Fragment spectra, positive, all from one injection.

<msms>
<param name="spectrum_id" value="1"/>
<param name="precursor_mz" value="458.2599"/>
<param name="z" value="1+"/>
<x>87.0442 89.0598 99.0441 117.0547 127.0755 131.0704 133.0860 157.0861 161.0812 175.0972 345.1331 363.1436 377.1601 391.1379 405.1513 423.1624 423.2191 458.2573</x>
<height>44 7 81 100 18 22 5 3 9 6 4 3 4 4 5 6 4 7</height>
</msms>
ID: Tentatively COC(=O)CCOCCOCCOCCOCCOCCOCCOCC(=O)OC or a related isomer (C19H36O11, [M+NH4]+). Class: Carboxylic acids and derivatives. tR 336 s.
Peaks:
87.0442 C4H7O2+
89.0598 C4H9O2+
99.0441 C5H7O2+
117.0547 C5H9O3+
127.0755 C7H11O2+
131.0704 C6H11O3+
133.0860 C6H13O3+
161.0812 C7H13O4+
175.0972 C8H15O4+
458.2573 C19H40NO11+ (precursor)
Possible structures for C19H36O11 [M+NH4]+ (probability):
COC(=O)CCOCCOCCOCCOCCOCCOCCOCCC(=O)O (0.22)
COC(=O)CCOCCOCCOCCOCCOCCOCCOCC(=O)OC (0.14)
not listed (0.64)

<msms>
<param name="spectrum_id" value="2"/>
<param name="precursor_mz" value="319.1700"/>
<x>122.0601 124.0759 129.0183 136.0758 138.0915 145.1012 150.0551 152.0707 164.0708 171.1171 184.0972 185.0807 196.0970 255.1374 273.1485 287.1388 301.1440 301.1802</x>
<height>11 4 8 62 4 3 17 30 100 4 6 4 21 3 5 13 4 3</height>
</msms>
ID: No formula scored well. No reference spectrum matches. tR 353 s.

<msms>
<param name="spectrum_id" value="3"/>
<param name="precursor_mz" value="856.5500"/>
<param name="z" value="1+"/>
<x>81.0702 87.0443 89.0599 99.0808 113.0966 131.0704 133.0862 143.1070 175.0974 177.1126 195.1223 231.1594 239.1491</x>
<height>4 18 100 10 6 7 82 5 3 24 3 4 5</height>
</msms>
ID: Best ion formula, uncertain: C38H82NO19+. Class: Organooxygen compounds. tR 364 s.
Peaks:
81.0702 C6H9+
87.0443 C4H7O2+
89.0599 C4H9O2+
99.0808 C6H11O+
113.0966 C7H13O+
131.0704 C6H11O3+
133.0862 C6H13O3+
143.1070 C8H15O2+
177.1126 C8H17O4+
239.1491 C10H23O6+
Possible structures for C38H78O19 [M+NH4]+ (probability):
CCC(CO)(COCCOCCOCCOCCOCCOCCOCCOCCO)COCCOCCOCCOCCOCCOCCOCCOCCO (in silico) (0.08)
OCCOCCOCCOCCOCCOCCOCCOCCOCCCCOCCOCCOCCOCCOCCOCCOCCOCCOCCO (0.04)
not listed (0.88)

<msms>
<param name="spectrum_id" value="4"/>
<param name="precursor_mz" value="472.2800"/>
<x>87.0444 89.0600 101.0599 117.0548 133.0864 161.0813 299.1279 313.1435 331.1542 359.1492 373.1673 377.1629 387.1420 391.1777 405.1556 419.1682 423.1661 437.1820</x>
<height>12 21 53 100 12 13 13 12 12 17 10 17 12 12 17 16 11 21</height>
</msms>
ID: Fragments with one fitting formula: 133.0864 C6H13O3+, 117.0548 C5H9O3+, 101.0599 C5H9O2+, 89.0600 C4H9O2+, 87.0444 C4H7O2+. Possible markers: 89.0600 (polyethylene glycol unit). No formula scored well. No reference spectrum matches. tR 368 s.

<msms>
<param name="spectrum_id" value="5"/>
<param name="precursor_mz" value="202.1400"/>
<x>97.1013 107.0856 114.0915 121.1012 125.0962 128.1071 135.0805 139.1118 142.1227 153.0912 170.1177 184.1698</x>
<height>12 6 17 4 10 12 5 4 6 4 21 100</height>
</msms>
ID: No formula scored well. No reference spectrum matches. tR 335 s.

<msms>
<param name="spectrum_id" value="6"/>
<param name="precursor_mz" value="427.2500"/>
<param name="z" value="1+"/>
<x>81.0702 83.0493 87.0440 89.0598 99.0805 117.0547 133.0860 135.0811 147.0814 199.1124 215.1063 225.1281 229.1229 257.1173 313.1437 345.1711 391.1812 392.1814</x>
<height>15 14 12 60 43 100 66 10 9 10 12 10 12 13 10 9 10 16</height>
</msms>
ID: Fragments with one fitting formula: 135.0811 C9H11O+, 133.0860 C6H13O3+, 117.0547 C5H9O3+, 99.0805 C6H11O+, 89.0598 C4H9O2+, 87.0440 C4H7O2+, 83.0493 C5H7O+, 81.0702 C6H9+. Possible markers: 133.0860 (polyethylene glycol unit), 89.0598 (polyethylene glycol unit). No formula scored well. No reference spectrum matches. tR 336 s.

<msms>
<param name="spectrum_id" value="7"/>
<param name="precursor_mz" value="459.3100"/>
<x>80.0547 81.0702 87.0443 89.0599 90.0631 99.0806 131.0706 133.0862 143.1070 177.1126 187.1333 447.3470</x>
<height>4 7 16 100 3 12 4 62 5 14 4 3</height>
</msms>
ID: Fragments with one fitting formula: 143.1070 C8H15O2+, 133.0862 C6H13O3+, 99.0806 C6H11O+, 89.0599 C4H9O2+, 87.0443 C4H7O2+, 81.0702 C6H9+. Possible markers: 133.0862 (polyethylene glycol unit), 89.0599 (polyethylene glycol unit). No formula scored well. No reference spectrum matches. tR 365 s.

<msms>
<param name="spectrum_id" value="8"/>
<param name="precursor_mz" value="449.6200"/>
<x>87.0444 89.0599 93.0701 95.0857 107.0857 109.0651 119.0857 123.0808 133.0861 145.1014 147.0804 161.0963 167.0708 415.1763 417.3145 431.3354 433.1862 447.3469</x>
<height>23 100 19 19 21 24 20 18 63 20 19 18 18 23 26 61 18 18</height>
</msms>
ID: Fragments with one fitting formula: 145.1014 C11H13+, 133.0861 C6H13O3+, 123.0808 C8H11O+, 119.0857 C9H11+, 109.0651 C7H9O+, 107.0857 C8H11+, 95.0857 C7H11+, 93.0701 C7H9+, 89.0599 C4H9O2+, 87.0444 C4H7O2+. Possible markers: 133.0861 (polyethylene glycol unit), 89.0599 (polyethylene glycol unit). No formula scored well. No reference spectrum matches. tR 363 s.

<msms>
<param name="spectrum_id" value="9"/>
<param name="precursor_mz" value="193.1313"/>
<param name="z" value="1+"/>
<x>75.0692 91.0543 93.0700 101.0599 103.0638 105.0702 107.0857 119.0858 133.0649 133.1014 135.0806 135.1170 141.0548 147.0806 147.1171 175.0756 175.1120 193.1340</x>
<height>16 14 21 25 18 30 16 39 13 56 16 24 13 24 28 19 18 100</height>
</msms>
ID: No formula scored well. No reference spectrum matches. tR 334 s.

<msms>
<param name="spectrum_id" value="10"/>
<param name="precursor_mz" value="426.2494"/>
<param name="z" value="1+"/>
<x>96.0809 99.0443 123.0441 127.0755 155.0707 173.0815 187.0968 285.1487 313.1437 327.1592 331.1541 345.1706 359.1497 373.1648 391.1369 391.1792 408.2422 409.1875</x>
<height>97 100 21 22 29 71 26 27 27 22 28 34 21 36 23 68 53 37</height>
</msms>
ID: Best ion formula, uncertain: C22H36NO7+. A better scan would help confirm this. tR 366 s.
Peaks:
96.0809 C6H10N+
99.0443 C5H7O2+
123.0441 C7H7O2+
127.0755 C7H11O2+
155.0707 C8H11O3+
173.0815 C8H13O4+
187.0968 C9H15O4+
313.1437 C19H21O4+
327.1592 C20H23O4+ (C2H13NO3 lost)
331.1541 C19H23O5+ (C3H13NO2 lost)
345.1706 C20H25O5+ (C2H11NO2 lost)

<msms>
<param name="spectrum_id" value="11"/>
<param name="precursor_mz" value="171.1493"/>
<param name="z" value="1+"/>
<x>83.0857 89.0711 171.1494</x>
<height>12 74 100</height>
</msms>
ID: Ion C9H19N2O+, likely [M+H]+ of C9H18N2O; structure open. tR 343 s.
Peaks:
83.0857 C6H11+ (C3H8N2O lost)
89.0711 C3H9N2O+ (C6H10 lost)
171.1494 C9H19N2O+ (precursor)
Possible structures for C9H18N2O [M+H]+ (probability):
3-Cyclohexyl-1,1-dimethylurea, CN(C)C(=O)NC1CCCCC1 (0.14)
1-Cyclohexyl-3-ethylurea, CCNC(=O)NC1CCCCC1 (0.05)
not listed (0.81)

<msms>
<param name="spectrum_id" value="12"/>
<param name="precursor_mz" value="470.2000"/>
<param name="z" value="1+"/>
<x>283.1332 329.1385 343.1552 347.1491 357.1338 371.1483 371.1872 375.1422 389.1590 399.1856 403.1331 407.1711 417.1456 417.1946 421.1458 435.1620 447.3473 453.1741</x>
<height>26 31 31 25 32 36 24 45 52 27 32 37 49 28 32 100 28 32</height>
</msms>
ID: Ion C22H32NO10+, likely [M+NH4]+ of C22H28O10; structure open. tR 344 s.
Peaks:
329.1385 C19H21O5+
343.1552 C20H23O5+
347.1491 C19H23O6+
357.1338 C20H21O6+
371.1483 C21H23O6+ (CH9NO4 lost)
389.1590 C21H25O7+ (CH7NO3 lost)
407.1711 C21H27O8+ (CH5NO2 lost)
453.1741 C22H29O10+ (NH3 lost)

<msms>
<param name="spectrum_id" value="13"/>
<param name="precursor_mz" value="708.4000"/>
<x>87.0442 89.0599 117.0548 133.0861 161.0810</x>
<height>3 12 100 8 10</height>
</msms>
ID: Tentatively COC(=O)COCCOCCOCCOCCOCCOCCOCCOCCOCCOCCOCCOCCOCC(=O)OC or a related isomer (C30H58O17, [M+NH4]+). Class: Carboxylic acids and derivatives. tR 368 s.
Peaks:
89.0599 C4H9O2+
117.0548 C5H9O3+
133.0861 C6H13O3+
161.0810 C7H13O4+
Possible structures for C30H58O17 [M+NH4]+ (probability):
COC(=O)COCCOCCOCCOCCOCCOCCOCCOCCOCCOCCOCCOCCOCC(=O)OC (0.41)
O=C(O)CCOCCOCCOCCOCCOCCOCCOCCOCCOCCOCCOCCOCCOCCC(=O)O (0.30)
not listed (0.29)

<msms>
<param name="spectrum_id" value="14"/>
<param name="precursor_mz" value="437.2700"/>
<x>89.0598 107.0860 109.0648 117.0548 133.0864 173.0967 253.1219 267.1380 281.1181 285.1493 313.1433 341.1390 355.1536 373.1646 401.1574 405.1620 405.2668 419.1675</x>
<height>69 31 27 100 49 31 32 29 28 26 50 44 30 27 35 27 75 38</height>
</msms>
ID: Fragments with one fitting formula: 133.0864 C6H13O3+, 117.0548 C5H9O3+, 109.0648 C7H9O+, 107.0860 C8H11+, 89.0598 C4H9O2+. Possible markers: 133.0864 (polyethylene glycol unit), 89.0598 (polyethylene glycol unit). No formula scored well. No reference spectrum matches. tR 349 s.

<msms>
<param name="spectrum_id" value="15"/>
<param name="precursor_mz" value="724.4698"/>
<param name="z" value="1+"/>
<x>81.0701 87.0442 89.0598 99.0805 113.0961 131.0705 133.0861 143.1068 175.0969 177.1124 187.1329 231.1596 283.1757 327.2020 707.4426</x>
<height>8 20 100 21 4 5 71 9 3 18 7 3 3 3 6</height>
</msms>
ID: Ion C32H70NO16+, likely [M+NH4]+ of C32H66O16; structure open. tR 343 s.
Peaks:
81.0701 C6H9+
87.0442 C4H7O2+
89.0598 C4H9O2+
99.0805 C6H11O+
131.0705 C6H11O3+
133.0861 C6H13O3+
143.1068 C8H15O2+
177.1124 C8H17O4+
187.1329 C10H19O3+
707.4426 C32H67O16+ (NH3 lost)

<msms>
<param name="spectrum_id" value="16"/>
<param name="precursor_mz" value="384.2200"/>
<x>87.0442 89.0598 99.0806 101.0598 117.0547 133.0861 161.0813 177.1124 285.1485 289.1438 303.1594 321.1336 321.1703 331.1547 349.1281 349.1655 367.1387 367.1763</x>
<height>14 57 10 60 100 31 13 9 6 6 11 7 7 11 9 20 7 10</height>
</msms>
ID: Fragments with one fitting formula: 133.0861 C6H13O3+, 117.0547 C5H9O3+, 101.0598 C5H9O2+, 99.0806 C6H11O+, 89.0598 C4H9O2+, 87.0442 C4H7O2+. Possible markers: 133.0861 (polyethylene glycol unit), 89.0598 (polyethylene glycol unit). Tentative formulas, best first: C20H34NO4S+ 0.26. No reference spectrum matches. tR 348 s.

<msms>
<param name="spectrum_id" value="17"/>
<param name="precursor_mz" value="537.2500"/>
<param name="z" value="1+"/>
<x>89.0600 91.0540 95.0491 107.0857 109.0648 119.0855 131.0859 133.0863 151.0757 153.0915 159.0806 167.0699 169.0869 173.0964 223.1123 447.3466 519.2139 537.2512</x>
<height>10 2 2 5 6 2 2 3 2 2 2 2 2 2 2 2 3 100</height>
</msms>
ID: Best ion formula, uncertain: C22H42NaO13+. This ion alone may not settle the call. tR 338 s.
Peaks:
89.0600 C4H9O2+
91.0540 C7H7+
95.0491 C6H7O+
107.0857 C8H11+
109.0648 C7H9O+
119.0855 C9H11+
131.0859 C10H11+
133.0863 C6H13O3+
151.0757 C9H11O2+
153.0915 C9H13O2+
159.0806 C11H11O+
167.0699 C9H11O3+
169.0869 C9H13O3+
173.0964 C12H13O+
223.1123 C16H15O+
537.2512 C22H42NaO13+ (precursor)

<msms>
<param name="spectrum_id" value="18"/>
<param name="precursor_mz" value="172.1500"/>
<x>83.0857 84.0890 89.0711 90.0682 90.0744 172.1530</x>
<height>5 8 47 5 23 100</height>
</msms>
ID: No formula scored well. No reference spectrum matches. tR 334 s.

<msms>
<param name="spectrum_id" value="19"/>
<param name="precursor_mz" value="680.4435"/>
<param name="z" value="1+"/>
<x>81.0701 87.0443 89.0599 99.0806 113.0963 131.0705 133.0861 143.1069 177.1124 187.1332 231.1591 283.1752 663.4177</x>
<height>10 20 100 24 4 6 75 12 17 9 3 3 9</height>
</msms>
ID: Tentatively OCCOCCOCCOCCOCCOCCOCCCCOCCOCCOCCOCCOCCOCCOCCO or a related isomer (C30H62O15, [M+NH4]+). Class: Organooxygen compounds. tR 337 s.
Peaks:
81.0701 C6H9+
87.0443 C4H7O2+
89.0599 C4H9O2+
99.0806 C6H11O+
131.0705 C6H11O3+
133.0861 C6H13O3+
143.1069 C8H15O2+
177.1124 C8H17O4+
187.1332 C10H19O3+
663.4177 C30H63O15+ (NH3 lost)
Possible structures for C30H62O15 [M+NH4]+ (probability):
CCOCCOCCOCCOCCOCCOCCOCCOCCOCCOCCOCCOCCOCCOCCO (0.30)
OCCOCCOCCOCCOCCOCCOCCCCOCCOCCOCCOCCOCCOCCOCCO (0.17)
not listed (0.53)

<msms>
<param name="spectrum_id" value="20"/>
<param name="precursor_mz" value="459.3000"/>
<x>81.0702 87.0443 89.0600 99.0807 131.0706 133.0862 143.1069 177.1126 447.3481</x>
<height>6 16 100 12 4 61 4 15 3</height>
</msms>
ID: Fragments with one fitting formula: 133.0862 C6H13O3+, 99.0807 C6H11O+, 89.0600 C4H9O2+, 87.0443 C4H7O2+, 81.0702 C6H9+. Possible markers: 133.0862 (polyethylene glycol unit), 89.0600 (polyethylene glycol unit). No formula scored well. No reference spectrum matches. tR 362 s.

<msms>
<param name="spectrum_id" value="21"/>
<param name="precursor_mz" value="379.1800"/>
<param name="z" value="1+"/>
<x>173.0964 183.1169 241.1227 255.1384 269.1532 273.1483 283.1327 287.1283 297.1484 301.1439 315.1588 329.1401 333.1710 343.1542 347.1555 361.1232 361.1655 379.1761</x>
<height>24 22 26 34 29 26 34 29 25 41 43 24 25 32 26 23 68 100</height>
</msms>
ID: Likely calcium adduct ion: CaC16H34NO4Cl+. tR 346 s.

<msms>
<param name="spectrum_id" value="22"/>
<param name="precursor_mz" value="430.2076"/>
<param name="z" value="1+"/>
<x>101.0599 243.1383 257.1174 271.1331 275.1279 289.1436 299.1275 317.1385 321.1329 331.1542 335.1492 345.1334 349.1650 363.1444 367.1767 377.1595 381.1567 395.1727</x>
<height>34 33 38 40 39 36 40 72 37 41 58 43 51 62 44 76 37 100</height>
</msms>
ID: Ion C20H32NO9+, likely [M+NH4]+ of C20H28O9; structure open. tR 354 s.
Peaks:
101.0599 C5H9O2+
271.1331 C17H19O3+
289.1436 C17H21O4+
299.1275 C18H19O4+
317.1385 C18H21O5+
321.1329 C17H21O6+
331.1542 C19H23O5+ (CH9NO4 lost)
335.1492 C18H23O6+ (C2H9NO3 lost)
345.1334 C19H21O6+ (CH11NO3 lost)
349.1650 C19H25O6+ (CH7NO3 lost)
363.1444 C19H23O7+ (CH9NO2 lost)
367.1767 C19H27O7+ (CH5NO2 lost)
377.1595 C20H25O7+ (2 H2O + NH3 lost)

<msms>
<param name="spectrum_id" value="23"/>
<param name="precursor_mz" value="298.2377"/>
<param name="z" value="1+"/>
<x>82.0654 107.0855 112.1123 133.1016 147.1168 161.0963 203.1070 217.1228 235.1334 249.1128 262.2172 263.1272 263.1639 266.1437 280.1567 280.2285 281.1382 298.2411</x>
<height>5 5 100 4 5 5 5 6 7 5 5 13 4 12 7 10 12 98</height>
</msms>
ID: Tentative formulas, best first: C17H32NO3+ 0.78. Top candidate: [M+H]+ of C17H31NO3. Assuming C17H32NO3+: fragments: 280.2285 C17H30NO2+, 262.2172 C17H28NO+, 161.0963 C11H13O+, 147.1168 C11H15+, 133.1016 C10H13+, 112.1123 C7H14N+, 107.0855 C8H11+, 82.0654 C5H8N+. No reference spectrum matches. tR 366 s.

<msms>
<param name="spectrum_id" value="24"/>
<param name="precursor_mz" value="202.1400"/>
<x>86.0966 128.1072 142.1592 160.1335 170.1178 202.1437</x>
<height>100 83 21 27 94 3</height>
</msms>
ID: No formula scored well. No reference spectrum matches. tR 357 s.

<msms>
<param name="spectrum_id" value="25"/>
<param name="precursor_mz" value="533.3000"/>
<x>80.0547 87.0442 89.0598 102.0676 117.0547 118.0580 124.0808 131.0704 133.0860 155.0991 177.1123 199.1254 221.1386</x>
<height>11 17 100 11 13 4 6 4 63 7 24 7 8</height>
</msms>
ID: Ion C22H46NO13+, likely [M+NH4]+ of C22H42O13; structure open. What was isolated is the M+1 isotope of that ion. tR 337 s.

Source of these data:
Source given for the study: environmental samples
Mass spectrometer: Q Exactive
Sample metadata: setting: coral reef, Moorea; material: reef seawater dissolved organic matter (PPL extract); extract: solid-phase extraction (PPL)
Project: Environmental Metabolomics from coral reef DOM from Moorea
